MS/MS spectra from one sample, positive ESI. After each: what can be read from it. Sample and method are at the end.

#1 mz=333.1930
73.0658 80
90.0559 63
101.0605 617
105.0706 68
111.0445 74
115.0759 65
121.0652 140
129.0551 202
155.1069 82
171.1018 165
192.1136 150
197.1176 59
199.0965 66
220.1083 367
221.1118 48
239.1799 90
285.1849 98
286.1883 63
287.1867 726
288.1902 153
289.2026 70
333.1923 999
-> Low-mass fragments fit 129.0551 C6H9O3+, 121.0652 C8H9O+, 115.0759 C6H11O2+, 111.0445 C6H7O2+, 105.0706 C8H9+, 101.0605 C5H9O2+, 90.0559 C3H8NO2+, 73.0658 C4H9O+. Formula candidates: C17H25N4O3+, score 0.20. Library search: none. Retention time: 6.6 min.

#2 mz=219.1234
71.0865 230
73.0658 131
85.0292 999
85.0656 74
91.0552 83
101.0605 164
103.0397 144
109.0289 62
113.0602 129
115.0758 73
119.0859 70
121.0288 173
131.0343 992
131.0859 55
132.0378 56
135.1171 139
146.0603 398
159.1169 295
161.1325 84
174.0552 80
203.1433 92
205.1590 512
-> Tentative composition C10H19O5+. Confidence 0.69. Retention time: 6.6 min.
Annotated peaks: m/z 71.0865 C5H11+ | m/z 73.0658 C4H9O+ | m/z 85.0292 C4H5O2+ | m/z 85.0656 C5H9O+ | m/z 91.0552 C7H7+ | m/z 101.0605 C5H9O2+ | m/z 103.0397 C4H7O3+ | m/z 109.0289 C6H5O2+ | m/z 113.0602 C6H9O2+ | m/z 115.0758 C6H11O2+ | m/z 119.0859 C9H11+ | m/z 121.0288 C7H5O2+ | m/z 131.0343 C5H7O4+

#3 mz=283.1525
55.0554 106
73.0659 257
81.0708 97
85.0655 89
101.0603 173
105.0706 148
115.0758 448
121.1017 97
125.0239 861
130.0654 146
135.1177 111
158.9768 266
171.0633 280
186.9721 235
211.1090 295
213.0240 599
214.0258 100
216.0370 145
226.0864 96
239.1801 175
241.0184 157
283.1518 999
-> Low-mass fragments fit 130.0654 C9H8N+, 121.1017 C9H13+, 115.0758 C6H11O2+, 105.0706 C8H9+, 101.0603 C5H9O2+, 85.0655 C5H9O+, 81.0708 C6H9+. Often a marker: 130.0654 (indole methylene); isomers are possible. No confident formula. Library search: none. Retention time: 6.6 min.

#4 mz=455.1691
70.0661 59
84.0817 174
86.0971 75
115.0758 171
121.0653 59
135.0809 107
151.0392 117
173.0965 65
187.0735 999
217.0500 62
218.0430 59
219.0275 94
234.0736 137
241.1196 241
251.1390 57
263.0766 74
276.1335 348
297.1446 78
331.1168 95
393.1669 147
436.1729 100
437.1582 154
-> Low-mass fragments fit 135.0809 C9H11O+, 121.0653 C8H9O+, 115.0758 C6H11O2+, 86.0971 C5H12N+, 84.0817 C5H10N+, 70.0661 C4H8N+. Often a marker: 84.0817 (lysine or pipecolate immonium); isomers are possible. No confident formula. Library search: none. Retention time: 6.6 min.

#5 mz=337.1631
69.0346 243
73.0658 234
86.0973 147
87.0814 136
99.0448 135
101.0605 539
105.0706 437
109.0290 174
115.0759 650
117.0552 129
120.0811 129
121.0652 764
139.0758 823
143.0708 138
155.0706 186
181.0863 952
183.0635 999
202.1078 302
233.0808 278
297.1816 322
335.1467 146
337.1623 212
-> Low-mass fragments fit 143.0708 C7H11O3+, 121.0652 C8H9O+, 120.0811 C8H10N+, 117.0552 C5H9O3+, 115.0759 C6H11O2+, 109.0290 C6H5O2+, 105.0706 C8H9+, 101.0605 C5H9O2+, 99.0448 C5H7O2+, 87.0814 C5H11O+, 86.0973 C5H12N+. No confident formula. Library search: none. Retention time: 6.6 min.

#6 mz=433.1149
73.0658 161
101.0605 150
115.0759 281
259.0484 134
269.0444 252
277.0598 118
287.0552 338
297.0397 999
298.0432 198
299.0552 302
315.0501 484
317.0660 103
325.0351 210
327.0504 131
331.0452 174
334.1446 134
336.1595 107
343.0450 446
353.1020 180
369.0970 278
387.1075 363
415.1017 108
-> Low-mass fragments fit 115.0759 C6H11O2+, 101.0605 C5H9O2+. No confident formula. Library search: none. Retention time: 6.6 min.

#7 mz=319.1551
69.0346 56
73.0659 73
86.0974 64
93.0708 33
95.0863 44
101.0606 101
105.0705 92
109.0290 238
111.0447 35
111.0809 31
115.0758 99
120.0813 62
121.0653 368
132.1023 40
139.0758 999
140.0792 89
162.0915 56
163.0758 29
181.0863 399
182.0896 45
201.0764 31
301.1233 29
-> Low-mass fragments fit 121.0653 C8H9O+, 120.0813 C8H10N+, 115.0758 C6H11O2+, 109.0290 C6H5O2+, 105.0705 C8H9+, 101.0606 C5H9O2+, 86.0974 C5H12N+. No confident formula. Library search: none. Retention time: 6.6 min.

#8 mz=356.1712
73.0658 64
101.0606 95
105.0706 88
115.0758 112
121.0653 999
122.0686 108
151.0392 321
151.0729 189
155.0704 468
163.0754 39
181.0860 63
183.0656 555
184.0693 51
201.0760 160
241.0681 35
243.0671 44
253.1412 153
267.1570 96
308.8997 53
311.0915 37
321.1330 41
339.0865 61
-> Low-mass fragments fit 121.0653 C8H9O+, 115.0758 C6H11O2+, 105.0706 C8H9+, 101.0606 C5H9O2+. Formula candidates: C17H26NO7+, score 0.20. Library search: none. Retention time: 6.6 min.

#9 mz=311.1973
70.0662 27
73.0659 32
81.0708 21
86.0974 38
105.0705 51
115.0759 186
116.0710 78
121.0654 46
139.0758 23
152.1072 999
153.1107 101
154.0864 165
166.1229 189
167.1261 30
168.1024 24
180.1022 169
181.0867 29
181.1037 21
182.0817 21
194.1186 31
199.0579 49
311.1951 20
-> Tentative composition C16H27N2O4+. This spectrum alone may not be enough to confirm it. Confidence 0.58. Retention time: 6.6 min.
Annotated peaks: m/z 105.0705 C8H9+ | m/z 115.0759 C6H11O2+ | m/z 116.0710 C5H10NO2+ | m/z 121.0654 C8H9O+ | m/z 152.1072 C9H14NO+ | m/z 154.0864 C8H12NO2+ | m/z 166.1229 C10H16NO+ | m/z 180.1022 C10H14NO2+ | m/z 311.1951 precursor

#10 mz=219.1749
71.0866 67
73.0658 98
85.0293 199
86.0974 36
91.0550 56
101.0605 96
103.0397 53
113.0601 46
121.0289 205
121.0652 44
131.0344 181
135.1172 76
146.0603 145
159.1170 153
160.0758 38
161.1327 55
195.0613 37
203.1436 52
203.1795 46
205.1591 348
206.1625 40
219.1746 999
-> Low-mass fragments fit 161.1327 C12H17+, 159.1170 C12H15+, 135.1172 C10H15+, 121.0652 C8H9O+, 91.0550 C7H7+. Often a marker: 91.0550 (benzyl or tropylium); isomers are possible. No confident formula. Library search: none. Retention time: 6.6 min.

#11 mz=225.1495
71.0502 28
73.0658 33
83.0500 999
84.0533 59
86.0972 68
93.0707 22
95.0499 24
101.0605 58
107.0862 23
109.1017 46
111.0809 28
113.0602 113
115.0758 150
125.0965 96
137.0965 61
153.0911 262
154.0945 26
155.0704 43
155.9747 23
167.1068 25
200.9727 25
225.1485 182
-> Tentative composition C13H21O3+. Confidence 0.73. Retention time: 6.6 min.
Annotated peaks: m/z 83.0500 C5H7O+ | m/z 101.0605 C5H9O2+ | m/z 109.1017 C8H13+ | m/z 113.0602 C6H9O2+ | m/z 115.0758 C6H11O2+ | m/z 125.0965 C8H13O+ | m/z 137.0965 C9H13O+ | m/z 153.0911 C9H13O2+ | m/z 155.0704 C8H11O3+

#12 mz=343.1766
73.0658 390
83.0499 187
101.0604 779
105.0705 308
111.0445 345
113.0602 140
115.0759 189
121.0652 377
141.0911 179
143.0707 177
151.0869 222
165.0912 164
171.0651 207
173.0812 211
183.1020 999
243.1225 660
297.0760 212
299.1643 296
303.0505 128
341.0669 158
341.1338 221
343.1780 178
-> Low-mass fragments fit 143.0707 C7H11O3+, 121.0652 C8H9O+, 115.0759 C6H11O2+, 113.0602 C6H9O2+, 111.0445 C6H7O2+, 105.0705 C8H9+, 101.0604 C5H9O2+, 83.0499 C5H7O+. No confident formula. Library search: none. Retention time: 6.6 min.

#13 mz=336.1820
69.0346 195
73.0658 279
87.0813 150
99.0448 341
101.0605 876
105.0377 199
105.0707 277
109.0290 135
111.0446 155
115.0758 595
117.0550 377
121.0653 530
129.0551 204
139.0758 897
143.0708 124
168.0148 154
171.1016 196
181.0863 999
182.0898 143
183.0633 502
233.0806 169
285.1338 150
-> Low-mass fragments fit 143.0708 C7H11O3+, 129.0551 C6H9O3+, 121.0653 C8H9O+, 117.0550 C5H9O3+, 115.0758 C6H11O2+, 111.0446 C6H7O2+, 109.0290 C6H5O2+, 105.0707 C8H9+, 101.0605 C5H9O2+, 99.0448 C5H7O2+, 87.0813 C5H11O+. Formula candidates: C18H26NO5+, score 0.28. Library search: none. Retention time: 6.6 min.

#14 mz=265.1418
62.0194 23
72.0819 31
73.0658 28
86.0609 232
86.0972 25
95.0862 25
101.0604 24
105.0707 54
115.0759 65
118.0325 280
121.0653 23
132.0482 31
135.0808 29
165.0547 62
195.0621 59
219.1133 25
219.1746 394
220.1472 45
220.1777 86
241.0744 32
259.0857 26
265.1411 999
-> Low-mass fragments fit 115.0759 C6H11O2+, 101.0604 C5H9O2+, 95.0862 C7H11+, 86.0972 C5H12N+, 86.0609 C4H8NO+, 73.0658 C4H9O+. No confident formula. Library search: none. Retention time: 6.6 min.

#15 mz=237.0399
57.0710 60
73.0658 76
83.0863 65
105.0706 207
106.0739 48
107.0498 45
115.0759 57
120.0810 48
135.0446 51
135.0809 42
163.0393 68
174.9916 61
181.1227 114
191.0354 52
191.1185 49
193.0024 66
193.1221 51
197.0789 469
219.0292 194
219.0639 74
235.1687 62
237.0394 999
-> Mass differences fit H2O to 219.0292, CH2O2 to 191.0354, C2H2O3 to 163.0393. Low-mass fragments fit 107.0498 C7H7O+. No confident formula. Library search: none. Retention time: 6.6 min.

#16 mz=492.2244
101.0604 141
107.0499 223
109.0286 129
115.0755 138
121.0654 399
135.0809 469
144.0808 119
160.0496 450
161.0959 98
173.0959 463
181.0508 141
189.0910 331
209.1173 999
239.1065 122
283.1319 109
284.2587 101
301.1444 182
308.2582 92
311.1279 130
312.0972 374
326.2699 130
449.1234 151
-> Low-mass fragments fit 144.0808 C10H10N+, 135.0809 C9H11O+, 121.0654 C8H9O+, 109.0286 C6H5O2+, 107.0499 C7H7O+, 101.0604 C5H9O2+. No confident formula. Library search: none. Retention time: 6.7 min.

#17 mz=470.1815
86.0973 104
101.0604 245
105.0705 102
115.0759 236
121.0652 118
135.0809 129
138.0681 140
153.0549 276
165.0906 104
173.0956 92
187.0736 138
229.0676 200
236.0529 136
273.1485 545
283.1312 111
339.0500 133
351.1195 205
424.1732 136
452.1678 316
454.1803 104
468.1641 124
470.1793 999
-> Low-mass fragments fit 135.0809 C9H11O+, 121.0652 C8H9O+, 115.0759 C6H11O2+, 105.0705 C8H9+, 101.0604 C5H9O2+, 86.0973 C5H12N+. Often a marker: 86.0973 (leucine or isoleucine immonium); isomers are possible. No confident formula. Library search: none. Retention time: 6.7 min.

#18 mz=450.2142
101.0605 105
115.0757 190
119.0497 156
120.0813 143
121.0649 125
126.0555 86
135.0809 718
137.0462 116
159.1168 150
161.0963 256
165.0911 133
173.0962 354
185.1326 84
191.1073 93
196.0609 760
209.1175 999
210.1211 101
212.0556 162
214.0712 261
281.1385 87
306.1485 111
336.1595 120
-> Low-mass fragments fit 159.1168 C12H15+, 137.0462 C5H5N4O+, 135.0809 C9H11O+, 126.0555 C6H8NO2+, 120.0813 C8H10N+, 115.0757 C6H11O2+, 101.0605 C5H9O2+. No confident formula. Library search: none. Retention time: 6.7 min.

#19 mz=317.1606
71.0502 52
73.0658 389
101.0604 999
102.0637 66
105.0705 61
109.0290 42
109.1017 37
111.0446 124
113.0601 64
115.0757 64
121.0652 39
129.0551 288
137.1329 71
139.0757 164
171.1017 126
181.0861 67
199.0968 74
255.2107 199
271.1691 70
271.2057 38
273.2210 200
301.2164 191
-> Low-mass fragments fit 137.1329 C10H17+, 129.0551 C6H9O3+, 115.0757 C6H11O2+, 113.0601 C6H9O2+, 111.0446 C6H7O2+, 105.0705 C8H9+, 101.0604 C5H9O2+, 73.0658 C4H9O+. Formula candidates: C16H21N4O3+, score 0.18. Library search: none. Retention time: 6.7 min.

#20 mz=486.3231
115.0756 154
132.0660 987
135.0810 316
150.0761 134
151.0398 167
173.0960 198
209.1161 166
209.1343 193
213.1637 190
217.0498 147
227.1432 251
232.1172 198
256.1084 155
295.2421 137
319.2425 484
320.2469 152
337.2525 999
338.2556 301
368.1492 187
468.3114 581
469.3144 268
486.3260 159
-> C29H44NO5+; most likely C29H47NO7 as [M+H-2H2O]+. No structure assigned. Confidence 0.76. Retention time: 6.7 min.
Annotated peaks: m/z 115.0756 C6H11O2+ | m/z 132.0660 C5H10NO3+ | m/z 135.0810 C9H11O+ | m/z 150.0761 C5H12NO4+ | m/z 151.0398 C8H7O3+ | m/z 173.0960 C12H13O+ | m/z 213.1637 C16H21+ | m/z 217.0498 C12H9O4+ | m/z 227.1432 C16H19O+ | m/z 295.2421 C22H31+ | m/z 319.2425 C24H31+ | m/z 337.2525 C24H33O+ | m/z 468.3114 C29H42NO4+ | m/z 486.3260 precursor

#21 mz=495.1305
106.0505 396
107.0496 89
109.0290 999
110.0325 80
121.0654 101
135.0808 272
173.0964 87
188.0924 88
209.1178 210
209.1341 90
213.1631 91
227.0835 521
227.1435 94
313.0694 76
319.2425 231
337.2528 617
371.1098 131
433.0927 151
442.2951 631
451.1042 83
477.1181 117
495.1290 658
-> Low-mass fragments fit 135.0808 C9H11O+, 121.0654 C8H9O+, 109.0290 C6H5O2+, 107.0496 C7H7O+, 106.0505 C3H8NO3+. No confident formula. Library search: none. Retention time: 6.7 min.

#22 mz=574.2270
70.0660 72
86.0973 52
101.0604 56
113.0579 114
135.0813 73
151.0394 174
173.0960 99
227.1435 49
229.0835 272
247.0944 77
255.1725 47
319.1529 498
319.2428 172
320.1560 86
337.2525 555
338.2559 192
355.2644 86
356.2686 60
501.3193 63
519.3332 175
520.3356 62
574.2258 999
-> Low-mass fragments fit 135.0813 C9H11O+, 101.0604 C5H9O2+, 86.0973 C5H12N+, 70.0660 C4H8N+. No confident formula. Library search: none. Retention time: 6.7 min.

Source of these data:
Species: Fusarium fujikuroi
MS platform: Q Exactive
Study design: Fusarium fujikuroi was grown in high- or low-nitrogen ICI medium, with or without conditioned medium from Ralstonia solanacearum GMI1000 or its ralsolamycin-deficient ΔrmyA mutant. The study asks how the bacterial lipopeptide ralsolamycin changes fungal secondary metabolite production.
This injection: material: culture extract; treatment: conditioned medium of R. solanacearum GMI1000 (ralsolamycin producer); medium: low-nitrogen ICI medium (6 mM NH4NO3)
Project: Fusarium
Repository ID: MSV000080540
